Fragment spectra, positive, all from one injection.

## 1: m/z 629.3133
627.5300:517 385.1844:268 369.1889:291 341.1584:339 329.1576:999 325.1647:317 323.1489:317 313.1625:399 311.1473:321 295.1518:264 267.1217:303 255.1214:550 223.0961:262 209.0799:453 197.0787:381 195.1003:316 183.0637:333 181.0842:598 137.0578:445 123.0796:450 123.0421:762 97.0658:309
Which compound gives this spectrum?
Fragments with one fitting formula: 97.0658 C6H9O+. Ranked ion formulas (unconfirmed): C29H50NaO13+ (score 0.12, explains 94%). Elutes at 10.4 min.

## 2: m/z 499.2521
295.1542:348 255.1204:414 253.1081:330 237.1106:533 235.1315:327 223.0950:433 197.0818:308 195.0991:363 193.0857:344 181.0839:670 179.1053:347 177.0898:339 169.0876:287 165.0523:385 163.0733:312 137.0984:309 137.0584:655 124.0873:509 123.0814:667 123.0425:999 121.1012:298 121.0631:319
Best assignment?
Tentative composition C23H40NaO10+. Elutes at 10.4 min.

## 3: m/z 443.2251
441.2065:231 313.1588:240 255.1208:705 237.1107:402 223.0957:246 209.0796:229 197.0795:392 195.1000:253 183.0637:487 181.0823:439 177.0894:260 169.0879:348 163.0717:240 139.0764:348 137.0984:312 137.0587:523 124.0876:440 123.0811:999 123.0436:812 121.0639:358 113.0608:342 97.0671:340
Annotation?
Tentative composition C20H36NaO9+. A better scan would help confirm this. Elutes at 10.4 min.

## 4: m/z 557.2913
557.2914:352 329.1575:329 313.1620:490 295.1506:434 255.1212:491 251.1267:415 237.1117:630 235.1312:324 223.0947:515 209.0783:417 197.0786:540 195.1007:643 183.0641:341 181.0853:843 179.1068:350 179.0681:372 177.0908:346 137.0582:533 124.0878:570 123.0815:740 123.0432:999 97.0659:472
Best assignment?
Fragments with one fitting formula: 97.0659 C6H9O+. Elutes at 10.5 min.

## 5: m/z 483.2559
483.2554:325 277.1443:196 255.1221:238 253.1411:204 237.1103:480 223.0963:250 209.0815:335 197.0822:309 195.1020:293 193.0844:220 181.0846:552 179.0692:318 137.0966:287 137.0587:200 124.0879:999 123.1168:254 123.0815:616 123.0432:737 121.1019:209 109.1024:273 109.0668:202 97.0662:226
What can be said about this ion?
Fragments with one fitting formula: 123.1168 C9H15+. Elutes at 10.5 min.

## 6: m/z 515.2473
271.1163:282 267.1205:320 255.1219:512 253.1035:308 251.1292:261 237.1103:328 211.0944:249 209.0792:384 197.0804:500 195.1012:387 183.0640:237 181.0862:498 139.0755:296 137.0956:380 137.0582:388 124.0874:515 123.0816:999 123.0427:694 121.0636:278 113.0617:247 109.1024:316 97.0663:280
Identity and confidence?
Tentative composition C21H35N6O9+. This spectrum alone may not be enough to confirm it. Elutes at 10.5 min.

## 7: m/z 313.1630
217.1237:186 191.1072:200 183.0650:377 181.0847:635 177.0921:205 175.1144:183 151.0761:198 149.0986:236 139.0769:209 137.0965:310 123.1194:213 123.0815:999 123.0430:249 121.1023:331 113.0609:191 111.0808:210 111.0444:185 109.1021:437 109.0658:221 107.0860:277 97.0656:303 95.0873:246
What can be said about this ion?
Tentative composition C16H25O6+. This spectrum alone may not be enough to confirm it. Elutes at 10.6 min.

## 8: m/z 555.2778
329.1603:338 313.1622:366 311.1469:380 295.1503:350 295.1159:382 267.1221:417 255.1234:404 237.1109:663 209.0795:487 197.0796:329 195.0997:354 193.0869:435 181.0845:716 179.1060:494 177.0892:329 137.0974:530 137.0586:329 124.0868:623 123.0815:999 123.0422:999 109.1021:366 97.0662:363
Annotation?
Fragments with one fitting formula: 109.1021 C8H13+. Ranked ion formulas (unconfirmed): C26H44NaO11+ (score 0.14, explains 90%). Elutes at 10.7 min.

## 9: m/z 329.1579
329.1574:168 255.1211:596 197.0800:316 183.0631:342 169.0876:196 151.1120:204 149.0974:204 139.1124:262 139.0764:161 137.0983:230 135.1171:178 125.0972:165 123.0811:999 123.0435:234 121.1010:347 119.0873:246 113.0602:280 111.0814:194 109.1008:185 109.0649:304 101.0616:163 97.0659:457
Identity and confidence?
Fragments with one fitting formula: 139.1124 C9H15O+, 113.0602 C6H9O2+, 97.0659 C6H9O+. Elutes at 10.7 min.

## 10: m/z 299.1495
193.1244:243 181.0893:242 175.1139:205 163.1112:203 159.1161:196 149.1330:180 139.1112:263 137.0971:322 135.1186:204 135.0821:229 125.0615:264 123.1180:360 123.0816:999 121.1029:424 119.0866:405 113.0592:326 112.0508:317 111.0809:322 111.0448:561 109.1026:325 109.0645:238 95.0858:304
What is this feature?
Precursor loses C6H8O6 to 123.1180, C6H12O6 to 119.0866. Fragments with one fitting formula: 119.0866 C9H11+, 111.0809 C7H11O+, 111.0448 C6H7O2+. Elutes at 10.8 min.

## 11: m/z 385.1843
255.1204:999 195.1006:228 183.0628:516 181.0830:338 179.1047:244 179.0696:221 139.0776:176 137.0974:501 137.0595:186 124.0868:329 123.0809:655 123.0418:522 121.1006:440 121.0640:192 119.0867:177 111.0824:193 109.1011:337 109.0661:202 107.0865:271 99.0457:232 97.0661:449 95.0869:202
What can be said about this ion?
Fragments with one fitting formula: 109.1011 C8H13+, 107.0865 C8H11+. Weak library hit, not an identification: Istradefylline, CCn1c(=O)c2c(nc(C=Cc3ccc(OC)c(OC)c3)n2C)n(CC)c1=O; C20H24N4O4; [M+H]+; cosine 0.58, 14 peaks. Elutes at 10.8 min.

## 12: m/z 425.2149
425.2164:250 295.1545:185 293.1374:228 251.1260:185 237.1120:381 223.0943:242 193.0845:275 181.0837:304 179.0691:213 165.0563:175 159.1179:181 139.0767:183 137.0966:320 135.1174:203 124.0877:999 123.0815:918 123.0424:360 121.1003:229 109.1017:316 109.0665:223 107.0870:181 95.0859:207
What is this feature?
Ion C20H34NaO8+, likely [M+Na]+ of C20H34O8; structure open. A better scan would help confirm this. Elutes at 10.9 min.

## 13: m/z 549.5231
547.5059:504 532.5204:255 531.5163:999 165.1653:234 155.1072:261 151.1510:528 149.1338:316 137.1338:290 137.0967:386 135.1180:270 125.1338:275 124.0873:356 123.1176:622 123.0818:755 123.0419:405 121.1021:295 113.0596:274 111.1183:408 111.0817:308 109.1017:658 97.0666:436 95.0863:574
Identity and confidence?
Fragments with one fitting formula: 123.1176 C9H15+, 109.1017 C8H13+, 95.0863 C7H11+. Elutes at 10.9 min.

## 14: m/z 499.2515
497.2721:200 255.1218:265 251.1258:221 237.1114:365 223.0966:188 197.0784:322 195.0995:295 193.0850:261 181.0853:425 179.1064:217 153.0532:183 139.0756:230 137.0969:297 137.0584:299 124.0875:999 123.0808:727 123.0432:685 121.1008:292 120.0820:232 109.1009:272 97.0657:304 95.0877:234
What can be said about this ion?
Fragments with one fitting formula: 109.1009 C8H13+, 97.0657 C6H9O+. Ranked ion formulas (unconfirmed): C23H40NaO10+ (score 0.16, explains 88%). Elutes at 10.9 min.

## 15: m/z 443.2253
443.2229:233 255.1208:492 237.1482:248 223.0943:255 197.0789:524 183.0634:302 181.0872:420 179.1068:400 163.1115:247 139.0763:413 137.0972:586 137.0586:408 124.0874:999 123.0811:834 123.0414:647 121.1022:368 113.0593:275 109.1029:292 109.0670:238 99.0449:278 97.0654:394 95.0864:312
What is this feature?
Tentative composition C20H36NaO9+. A better scan would help confirm this. Elutes at 10.9 min.

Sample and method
Study organism: Homo sapiens
Acquired on: maXis
Extract: ethanol
Method: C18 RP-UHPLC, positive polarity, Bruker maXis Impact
Study: CIAO C18-LC-MS/MS Positive Polarity
